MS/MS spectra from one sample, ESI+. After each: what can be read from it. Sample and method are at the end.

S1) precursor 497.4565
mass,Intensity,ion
53.003,13,C3HO+
55.055,45,C4H7+
57.071,100,C4H9+
59.050,9,C3H7O+
71.086,41,C5H11+
83.049,28,C5H7O+
85.101,19,C6H13+
101.060,29,C5H9O2+
111.044,10,C6H7O2+
129.055,10,C6H9O3+
Call: Tentative composition C31H61O4+. Likely class: Fatty Acyls. Confidence 0.81. Eluted at 19.8 min.

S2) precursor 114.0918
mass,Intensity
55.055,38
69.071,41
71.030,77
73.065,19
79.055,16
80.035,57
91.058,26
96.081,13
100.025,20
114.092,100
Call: The ion is C6H12NO+. Eluted at 20.0 min.

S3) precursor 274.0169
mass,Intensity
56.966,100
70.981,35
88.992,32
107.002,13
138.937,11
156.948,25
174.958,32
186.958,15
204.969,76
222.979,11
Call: Reads as inorganic or metal-containing ion. Confidence 0.80. Eluted at 20.0 min.

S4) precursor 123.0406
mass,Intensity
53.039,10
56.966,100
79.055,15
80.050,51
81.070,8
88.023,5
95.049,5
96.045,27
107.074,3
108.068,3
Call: Low-mass fragments fit 53.039 C4H5+. Eluted at 19.9 min.

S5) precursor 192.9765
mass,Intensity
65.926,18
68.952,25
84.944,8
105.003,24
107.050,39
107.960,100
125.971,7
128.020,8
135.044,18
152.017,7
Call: Unassigned. Eluted at 19.9 min.

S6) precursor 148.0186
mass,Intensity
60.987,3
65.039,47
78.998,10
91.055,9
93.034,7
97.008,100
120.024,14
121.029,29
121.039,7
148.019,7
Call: Neutral losses: CO to 120.024. Eluted at 19.9 min.

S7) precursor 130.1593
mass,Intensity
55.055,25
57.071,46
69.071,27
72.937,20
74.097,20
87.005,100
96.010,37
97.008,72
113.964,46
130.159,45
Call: Tentative composition C8H20N+. The call may need more than this one scan. Some main peaks are unassigned, so the spectrum may be mixed. Eluted at 19.9 min.

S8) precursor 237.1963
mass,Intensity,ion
70.066,100,C4H8N+
79.054,23,C6H7+
91.055,18,C7H7+
97.008,45,
108.045,19,C6H6NO+
120.024,42,
121.102,22,C9H13+
126.055,46,
178.160,21,C12H20N+ (C2H5NO lost)
237.196,30,C14H25N2O+ (precursor)
Call: Tentative composition C14H25N2O+. The call may need more than this one scan. Confidence 0.67. Eluted at 19.9 min.

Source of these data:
Instrument: Thermo-Fisher Q-Orbitrap MS/MS
Preparation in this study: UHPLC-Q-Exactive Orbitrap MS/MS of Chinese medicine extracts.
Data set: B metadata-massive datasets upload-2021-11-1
